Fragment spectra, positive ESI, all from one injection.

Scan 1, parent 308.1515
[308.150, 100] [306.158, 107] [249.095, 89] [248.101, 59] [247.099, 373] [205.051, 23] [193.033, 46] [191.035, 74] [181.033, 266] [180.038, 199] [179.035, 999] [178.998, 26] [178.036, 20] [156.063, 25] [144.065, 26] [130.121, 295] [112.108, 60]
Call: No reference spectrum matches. Candidate ion formulas, none certain: C13H26NO5S+ (53% of fragment height). RT = 1.6 min

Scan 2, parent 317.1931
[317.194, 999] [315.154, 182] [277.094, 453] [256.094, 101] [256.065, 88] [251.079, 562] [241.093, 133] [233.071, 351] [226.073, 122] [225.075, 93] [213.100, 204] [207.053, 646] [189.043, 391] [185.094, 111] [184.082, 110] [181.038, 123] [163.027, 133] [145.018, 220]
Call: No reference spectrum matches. No formula scored well. RT = 3.4 min

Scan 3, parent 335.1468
[221.108, 49] [221.042, 55](C11H9O5+) [217.080, 51] [215.119, 65] [208.063, 130] [207.065, 999](C11H11O4+) [203.021, 59] [197.084, 63] [195.063, 56](C10H11O4+) [182.055, 57] [177.054, 210](C10H9O3+) [165.056, 57] [160.041, 67] [159.043, 410](C10H7O2+) [153.053, 59](C8H9O3+) [123.034, 51] [103.053, 74](C8H7+) [91.054, 55](C7H7+)
Call: Likely COC(=O)CCC(C)=CCc1c(O)c2c(c(C)c1OC)COC2=O or a close isomer (C18H22O6, [M+H]+). RT = 4.3 min.
Chance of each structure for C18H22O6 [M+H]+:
COC(=O)CCC(C)=CCc1c(O)c2c(c(C)c1OC)COC2=O, p=13%
COc1c(C)c2c(c(O)c1CC=C(C)CC(C)C(=O)O)C(=O)OC2, p=6%
COc1c(C)c2c(c(OC)c1CC=C(C)CCC(=O)O)C(=O)OC2, p=4%
COc1c(C)c2c(c(O)c1CC=C(C)C(C)CC(=O)O)C(=O)OC2, p=4%
something else, p=73%

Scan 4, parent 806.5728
[806.572, 29](precursor) [750.520, 63] [749.515, 205](C43H74O8P+) [747.490, 28] [626.522, 83] [625.522, 272] [623.503, 39] [604.543, 44] [603.540, 148] [502.334, 31] [465.237, 23] [185.077, 21] [184.073, 999] [146.981, 422](C4H4O4P+) [124.999, 26]
Call: Ion C46H81NO8P+, likely [M+H]+ of C46H80NO8P; structure open. RT = 7.5 min

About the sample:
Organism: Homo sapiens
Acquired on: maXis
Material: plasma
Study: S aureus infection biomarkers
MassIVE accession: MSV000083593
